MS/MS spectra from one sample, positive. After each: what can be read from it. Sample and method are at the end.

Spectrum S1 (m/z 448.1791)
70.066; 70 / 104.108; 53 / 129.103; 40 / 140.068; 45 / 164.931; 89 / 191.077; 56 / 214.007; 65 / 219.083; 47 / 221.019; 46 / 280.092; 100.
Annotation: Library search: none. No confident formula. Small ions: 129.103 C6H13N2O+, 104.108 C5H14NO+, 70.066 C4H8N+. Often a marker: 104.108 (choline), 70.066 (proline immonium); isomers are possible. Eluted at 38 s.

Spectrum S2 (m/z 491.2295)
70.066; 100 C4H8N+ / 72.082; 100 C4H10N+ / 86.097; 93 C5H12N+ / 116.071; 73 C5H10NO2+ / 182.045; 42 C8H8NO4+ / 229.155; 87 C11H21N2O3+ / 264.135; 50 C13H18N3O3+ / 292.129; 53 C14H18N3O4+ (C5H17N3O3S lost) / 312.156; 39 C14H22N3O5+ (C5H13N3O2S lost) / 340.151; 39 C15H22N3O6+ (C4H13N3OS lost).
Annotation: Ion formula probably C19H35N6O7S+. This spectrum alone may not be enough to confirm it. Estimated probability 0.66. Eluted at 70 s.
Ranked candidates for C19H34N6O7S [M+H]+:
CSCCC(NC(=O)CNC(=O)C(N)C(C)C)C(=O)NCC(=O)NC(CCC(N)=O)C(=O)O, p=8%
CSCCC(NC(=O)C(NC(=O)CN)C(C)C)C(=O)NCC(=O)NC(CCC(N)=O)C(=O)O (in silico), p=4%
none of these, p=88%

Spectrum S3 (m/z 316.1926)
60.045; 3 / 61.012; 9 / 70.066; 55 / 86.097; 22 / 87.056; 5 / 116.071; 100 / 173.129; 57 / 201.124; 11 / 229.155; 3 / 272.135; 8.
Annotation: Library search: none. No confident formula. Small ions: 116.071 C5H10NO2+, 87.056 C3H7N2O+, 86.097 C5H12N+, 70.066 C4H8N+. Often a marker: 86.097 (leucine or isoleucine immonium), 70.066 (proline immonium); isomers are possible. Eluted at 155 s.

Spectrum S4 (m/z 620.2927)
70.066; 22 C4H8N+ / 72.082; 3 / 86.061; 3 / 86.097; 4 C5H12N+ / 91.888; 3 / 116.071; 100 C5H10NO2+ / 120.081; 57 C8H10N+ / 244.129; 5 C10H18N3O4+ / 263.139; 94 C14H19N2O3+ / 341.181; 3.
Annotation: Likely formula C29H41N5O10 ([M+H]+, ion C29H42N5O10+). Estimated probability 0.84. Eluted at 191 s.

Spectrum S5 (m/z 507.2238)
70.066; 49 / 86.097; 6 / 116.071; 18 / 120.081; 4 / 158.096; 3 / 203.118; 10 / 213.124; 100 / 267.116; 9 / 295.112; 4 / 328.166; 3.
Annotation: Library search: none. No confident formula. Small ions: 116.071 C5H10NO2+, 86.097 C5H12N+, 70.066 C4H8N+. Often a marker: 70.066 (proline immonium); isomers are possible. Eluted at 266 s.

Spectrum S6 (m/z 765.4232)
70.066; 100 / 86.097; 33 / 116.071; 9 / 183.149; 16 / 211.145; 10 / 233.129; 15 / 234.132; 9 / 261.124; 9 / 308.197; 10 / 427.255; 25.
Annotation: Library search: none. No confident formula. Small ions: 116.071 C5H10NO2+, 86.097 C5H12N+, 70.066 C4H8N+. Often a marker: 86.097 (leucine or isoleucine immonium), 70.066 (proline immonium); isomers are possible. Eluted at 340 s.

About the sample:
Source: Bacteroides vulgatus
MS platform: Q Exactive
Extract: methanol-water 1:1
Treatment: no chemical mixture (control)
Strain: ATCC 8482
Method: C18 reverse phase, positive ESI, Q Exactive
Time: 24 h
Study: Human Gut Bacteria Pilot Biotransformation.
Keywords: biotransformation, hamburger
